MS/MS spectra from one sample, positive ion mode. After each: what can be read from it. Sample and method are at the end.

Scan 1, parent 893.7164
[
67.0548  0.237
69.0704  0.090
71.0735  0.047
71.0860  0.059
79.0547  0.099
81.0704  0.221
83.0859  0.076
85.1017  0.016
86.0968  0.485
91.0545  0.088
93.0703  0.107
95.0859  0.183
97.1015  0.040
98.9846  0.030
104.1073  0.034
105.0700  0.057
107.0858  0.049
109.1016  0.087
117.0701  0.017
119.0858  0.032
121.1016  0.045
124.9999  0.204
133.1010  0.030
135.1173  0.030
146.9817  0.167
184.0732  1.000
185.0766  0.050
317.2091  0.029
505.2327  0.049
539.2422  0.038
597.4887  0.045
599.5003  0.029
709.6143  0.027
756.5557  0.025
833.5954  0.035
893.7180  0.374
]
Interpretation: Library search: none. No confident formula. Fragments with one fitting formula: 109.1016 C8H13+, 105.0700 C8H9+, 95.0859 C7H11+, 93.0703 C7H9+, 91.0545 C7H7+, 86.0968 C5H12N+, 83.0859 C6H11+, 81.0704 C6H9+, 79.0547 C6H7+, 71.0860 C5H11+, 69.0704 C5H9+, 67.0548 C5H7+. Eluted at 5.3 min.

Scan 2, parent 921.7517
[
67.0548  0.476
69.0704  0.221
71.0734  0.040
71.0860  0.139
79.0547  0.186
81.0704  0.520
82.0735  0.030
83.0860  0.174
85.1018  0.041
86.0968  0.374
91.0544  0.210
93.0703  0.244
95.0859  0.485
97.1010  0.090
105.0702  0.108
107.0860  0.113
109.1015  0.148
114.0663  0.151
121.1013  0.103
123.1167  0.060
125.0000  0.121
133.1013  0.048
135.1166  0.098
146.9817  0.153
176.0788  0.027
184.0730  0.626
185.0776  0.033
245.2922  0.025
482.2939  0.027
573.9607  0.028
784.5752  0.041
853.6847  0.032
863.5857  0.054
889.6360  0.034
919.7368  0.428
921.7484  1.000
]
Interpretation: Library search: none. No confident formula. Fragments with one fitting formula: 135.1166 C10H15+, 133.1013 C10H13+, 123.1167 C9H15+, 121.1013 C9H13+, 114.0663 C4H8N3O+, 109.1015 C8H13+, 107.0860 C8H11+, 105.0702 C8H9+, 97.1010 C7H13+, 95.0859 C7H11+, 93.0703 C7H9+, 91.0544 C7H7+, 86.0968 C5H12N+, 85.1018 C6H13+, 83.0860 C6H11+, 81.0704 C6H9+, 79.0547 C6H7+, 71.0860 C5H11+, 69.0704 C5H9+, 67.0548 C5H7+. Eluted at 5.4 min.

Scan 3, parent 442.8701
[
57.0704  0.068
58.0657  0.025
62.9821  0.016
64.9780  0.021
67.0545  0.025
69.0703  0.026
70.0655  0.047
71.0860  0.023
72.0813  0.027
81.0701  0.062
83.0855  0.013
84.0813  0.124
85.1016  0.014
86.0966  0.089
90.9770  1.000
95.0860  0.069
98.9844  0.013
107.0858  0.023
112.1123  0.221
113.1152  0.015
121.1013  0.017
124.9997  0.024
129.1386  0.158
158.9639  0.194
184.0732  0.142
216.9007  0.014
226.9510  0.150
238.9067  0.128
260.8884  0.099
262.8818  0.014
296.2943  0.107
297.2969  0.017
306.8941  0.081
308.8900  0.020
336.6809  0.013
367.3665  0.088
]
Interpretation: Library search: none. No confident formula. Fragments with one fitting formula: 129.1386 C7H17N2+, 112.1123 C7H14N+, 95.0860 C7H11+, 86.0966 C5H12N+, 84.0813 C5H10N+, 81.0701 C6H9+, 57.0704 C4H9+. Eluted at 5.7 min.

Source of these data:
Species: Mus musculus
MS platform: Q Exactive Plus
Intestine segment position: B
Material: large intestine tissue
Time: 10 days of treatment
Treatment: vehicle
Health: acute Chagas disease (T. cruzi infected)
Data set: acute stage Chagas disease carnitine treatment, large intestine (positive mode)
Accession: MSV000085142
